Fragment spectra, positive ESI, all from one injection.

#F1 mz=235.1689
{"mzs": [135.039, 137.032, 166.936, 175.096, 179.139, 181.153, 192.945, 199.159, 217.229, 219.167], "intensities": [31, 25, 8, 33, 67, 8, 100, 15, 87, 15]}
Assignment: Composition C15H23O2+; not identified further. This scan alone may not settle the call. Some main peaks are unassigned, so the spectrum may be mixed. Eluted at 33.9 min.

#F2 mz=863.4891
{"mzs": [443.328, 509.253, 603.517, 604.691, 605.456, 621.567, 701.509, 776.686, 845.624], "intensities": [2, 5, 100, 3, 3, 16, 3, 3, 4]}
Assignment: Tentative composition C48H72NaO12+. This scan alone may not settle the call. Eluted at 34.0 min.

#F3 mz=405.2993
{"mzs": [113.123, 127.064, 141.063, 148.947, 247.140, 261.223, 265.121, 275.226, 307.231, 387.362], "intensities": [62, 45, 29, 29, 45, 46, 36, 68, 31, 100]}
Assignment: Tentative composition C25H41O4+. This scan alone may not settle the call. Some main peaks are unassigned, so the spectrum may be mixed. Eluted at 34.0 min.

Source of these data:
Species: Homo sapiens
MS platform: LTQ Orbitrap Velos
Treatment: MERS-CoV delta16 mutant infection
Method: lipidomics, positive mode
Time: 0 hours
Material: Calu-3 2B4 cells
Project: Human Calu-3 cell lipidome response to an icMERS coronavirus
